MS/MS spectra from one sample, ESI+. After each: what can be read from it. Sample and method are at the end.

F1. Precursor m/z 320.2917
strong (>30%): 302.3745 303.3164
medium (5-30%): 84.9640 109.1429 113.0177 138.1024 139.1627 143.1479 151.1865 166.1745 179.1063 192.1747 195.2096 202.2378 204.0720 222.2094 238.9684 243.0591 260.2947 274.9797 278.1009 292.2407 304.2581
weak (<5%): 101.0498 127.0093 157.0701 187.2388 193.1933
Tentative composition C19H39NNaO+. This ion alone may not settle the call. Much of the strong signal is not assigned to this ion. tR 30.6 min.

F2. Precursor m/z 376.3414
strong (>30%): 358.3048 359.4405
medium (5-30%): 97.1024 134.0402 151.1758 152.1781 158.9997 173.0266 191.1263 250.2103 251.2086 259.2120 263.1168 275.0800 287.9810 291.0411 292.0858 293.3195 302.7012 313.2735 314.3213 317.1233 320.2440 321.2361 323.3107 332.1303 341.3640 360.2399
Tentative composition C21H46NO4+. A better scan would help confirm this. Much of the strong signal is not assigned to this ion. tR 30.7 min.

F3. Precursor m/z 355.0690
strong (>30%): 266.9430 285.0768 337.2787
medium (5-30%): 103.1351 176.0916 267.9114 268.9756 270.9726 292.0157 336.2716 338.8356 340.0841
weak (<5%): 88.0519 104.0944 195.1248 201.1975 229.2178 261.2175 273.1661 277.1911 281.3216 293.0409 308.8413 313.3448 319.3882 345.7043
Reads as siloxane background ion. A better scan would help confirm this. (p = 0.93). tR 30.7 min.

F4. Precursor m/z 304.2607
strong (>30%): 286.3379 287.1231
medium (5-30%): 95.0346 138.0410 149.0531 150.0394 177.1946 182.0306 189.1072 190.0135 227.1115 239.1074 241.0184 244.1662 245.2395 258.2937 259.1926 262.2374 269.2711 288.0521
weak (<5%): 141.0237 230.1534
Composition C18H35NNaO+; not identified further. This ion alone may not settle the call. Much of the strong signal is not assigned to this ion. tR 30.8 min.

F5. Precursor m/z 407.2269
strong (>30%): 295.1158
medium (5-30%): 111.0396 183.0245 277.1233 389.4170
Composition C20H39O4S2+; not identified further. A better scan would help confirm this. Much of the strong signal is not assigned to this ion. tR 30.8 min.

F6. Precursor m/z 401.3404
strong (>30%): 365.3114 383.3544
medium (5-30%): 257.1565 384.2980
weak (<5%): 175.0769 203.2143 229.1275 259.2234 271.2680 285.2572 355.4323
Composition C27H45O2+; not identified further. A better scan would help confirm this. Much of the strong signal is not assigned to this ion. tR 31.1 min.

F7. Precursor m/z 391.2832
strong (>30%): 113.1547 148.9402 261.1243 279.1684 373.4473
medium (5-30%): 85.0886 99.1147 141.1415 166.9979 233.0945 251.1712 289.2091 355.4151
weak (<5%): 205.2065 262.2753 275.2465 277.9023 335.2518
Tentative composition C24H39O4+. A better scan would help confirm this. Much of the strong signal is not assigned to this ion. tR 31.1 min.

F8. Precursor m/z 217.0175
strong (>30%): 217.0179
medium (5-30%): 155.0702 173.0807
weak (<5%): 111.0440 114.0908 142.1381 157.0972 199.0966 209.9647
Low-mass fragments fit 111.0440 C6H7O2+. No confident formula. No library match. tR 31.1 min.

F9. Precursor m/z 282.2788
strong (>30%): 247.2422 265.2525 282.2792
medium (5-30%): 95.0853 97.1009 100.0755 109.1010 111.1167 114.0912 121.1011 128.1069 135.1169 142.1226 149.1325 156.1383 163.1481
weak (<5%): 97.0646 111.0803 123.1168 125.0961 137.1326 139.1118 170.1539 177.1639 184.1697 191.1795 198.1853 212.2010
A weak lead: FA 18:1 amide, C18H35NO, [M+H]+. (p = 0.61). tR 31.1 min.
Annotated peaks: 282.2792 C18H36NO+ precursor; 265.2525 C18H33O+ (loss of NH3); 247.2422 C18H31+ (loss of H2O + NH3); 212.2010 C13H26NO+ (loss of C5H10); 198.1853 C12H24NO+ (loss of C6H12); 184.1697 C11H22NO+ (loss of C7H14); 170.1539 C10H20NO+ (loss of C8H16); 156.1383 C9H18NO+ (loss of C9H18); 149.1325 C11H17+ (loss of C7H19NO); 142.1226 C8H16NO+ (loss of C10H20); 139.1118 C9H15O+ (loss of C9H21N); 137.1326 C10H17+ (loss of C8H19NO); 135.1169 C10H15+ (loss of C8H21NO); 128.1069 C7H14NO+ (loss of C11H22); 125.0961 C8H13O+ (loss of C10H23N); 123.1168 C9H15+ (loss of C9H21NO); 121.1011 C9H13+ (loss of C9H23NO); 114.0912 C6H12NO+ (loss of C12H24); 111.1167 C8H15+ (loss of C10H21NO); 111.0803 C7H11O+ (loss of C11H25N); 109.1010 C8H13+ (loss of C10H23NO); 100.0755 C5H10NO+ (loss of C13H26); 97.1009 C7H13+ (loss of C11H23NO); 97.0646 C6H9O+ (loss of C12H27N); 95.0853 C7H11+ (loss of C11H25NO)

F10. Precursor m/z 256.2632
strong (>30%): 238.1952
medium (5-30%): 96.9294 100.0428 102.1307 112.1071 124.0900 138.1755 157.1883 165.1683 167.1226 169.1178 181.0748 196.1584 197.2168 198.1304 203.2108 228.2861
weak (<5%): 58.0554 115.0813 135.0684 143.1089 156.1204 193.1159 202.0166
Tentative composition C16H34NO+. Much of the strong signal is not assigned to this ion. tR 31.1 min.

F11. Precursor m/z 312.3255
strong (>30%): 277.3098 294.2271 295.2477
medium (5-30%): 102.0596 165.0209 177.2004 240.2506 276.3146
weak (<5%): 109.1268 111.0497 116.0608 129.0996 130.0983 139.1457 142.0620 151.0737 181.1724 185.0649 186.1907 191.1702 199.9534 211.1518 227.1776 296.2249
Tentative composition C20H42NO+. A better scan would help confirm this. Much of the strong signal is not assigned to this ion. tR 31.3 min.

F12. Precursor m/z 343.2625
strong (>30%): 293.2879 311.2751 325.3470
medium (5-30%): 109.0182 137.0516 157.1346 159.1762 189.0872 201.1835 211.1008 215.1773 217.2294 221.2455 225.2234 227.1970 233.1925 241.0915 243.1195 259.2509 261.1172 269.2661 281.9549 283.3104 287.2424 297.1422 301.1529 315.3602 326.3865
Tentative composition C23H35O2+. A better scan would help confirm this. Much of the strong signal is not assigned to this ion. tR 31.3 min.

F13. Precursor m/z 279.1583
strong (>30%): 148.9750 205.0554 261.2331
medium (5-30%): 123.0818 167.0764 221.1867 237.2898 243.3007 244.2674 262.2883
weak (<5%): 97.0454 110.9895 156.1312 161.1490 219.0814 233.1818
Composition C16H23O4+; not identified further. A better scan would help confirm this. Much of the strong signal is not assigned to this ion. tR 31.4 min.

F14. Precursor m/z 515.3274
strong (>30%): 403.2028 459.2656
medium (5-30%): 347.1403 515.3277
Ion C31H48O4P+, likely [M+H]+ of C31H47O4P; structure open. (p = 0.85). tR 31.4 min.
Annotated peaks: 515.3277 C31H48O4P+ precursor; 459.2656 C27H40O4P+ (loss of C4H8); 403.2028 C23H32O4P+ (loss of C8H16); 347.1403 C19H24O4P+ (loss of C12H24)

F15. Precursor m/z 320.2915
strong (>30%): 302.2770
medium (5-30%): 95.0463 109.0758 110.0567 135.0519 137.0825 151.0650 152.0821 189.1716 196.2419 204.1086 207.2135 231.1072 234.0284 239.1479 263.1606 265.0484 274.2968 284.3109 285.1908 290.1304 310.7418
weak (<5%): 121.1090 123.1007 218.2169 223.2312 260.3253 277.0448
Composition C19H39NNaO+; not identified further. This ion alone may not settle the call. tR 31.7 min.

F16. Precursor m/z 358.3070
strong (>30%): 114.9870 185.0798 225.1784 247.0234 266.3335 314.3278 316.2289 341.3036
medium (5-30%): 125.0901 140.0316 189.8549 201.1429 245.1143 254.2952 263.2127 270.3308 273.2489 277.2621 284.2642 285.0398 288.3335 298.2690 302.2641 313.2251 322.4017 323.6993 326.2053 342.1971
Composition C22H41NNaO+; not identified further. This ion alone may not settle the call. Much of the strong signal is not assigned to this ion. tR 31.7 min.

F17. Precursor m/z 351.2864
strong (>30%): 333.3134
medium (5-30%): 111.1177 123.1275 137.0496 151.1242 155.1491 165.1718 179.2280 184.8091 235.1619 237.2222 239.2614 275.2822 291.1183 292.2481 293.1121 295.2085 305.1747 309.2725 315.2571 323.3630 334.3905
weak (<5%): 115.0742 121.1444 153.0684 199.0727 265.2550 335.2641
Tentative composition C20H40NaO3+. This ion alone may not settle the call. Much of the strong signal is not assigned to this ion. tR 31.8 min.

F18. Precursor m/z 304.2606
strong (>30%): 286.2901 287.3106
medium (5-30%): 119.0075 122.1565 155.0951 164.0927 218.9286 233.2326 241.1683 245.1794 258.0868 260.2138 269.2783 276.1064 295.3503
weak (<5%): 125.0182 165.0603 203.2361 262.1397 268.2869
Tentative composition C18H35NNaO+. This ion alone may not settle the call. Much of the strong signal is not assigned to this ion. tR 31.9 min.

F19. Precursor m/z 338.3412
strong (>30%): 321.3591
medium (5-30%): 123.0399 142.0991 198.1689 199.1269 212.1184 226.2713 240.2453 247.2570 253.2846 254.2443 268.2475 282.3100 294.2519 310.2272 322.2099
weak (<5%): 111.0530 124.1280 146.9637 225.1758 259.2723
Tentative composition C22H44NO+. A better scan would help confirm this. Much of the strong signal is not assigned to this ion. tR 31.9 min.

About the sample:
Organism or sample type: Homo sapiens
Instrument: LTQ Orbitrap Velos
Preparation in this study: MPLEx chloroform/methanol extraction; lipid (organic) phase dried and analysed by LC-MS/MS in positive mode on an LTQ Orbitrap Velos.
Treatment: icMERS-CoV infection
Material: Calu-3 2B4 cells
Method: lipidomics, positive mode
Time: 3 hours
Data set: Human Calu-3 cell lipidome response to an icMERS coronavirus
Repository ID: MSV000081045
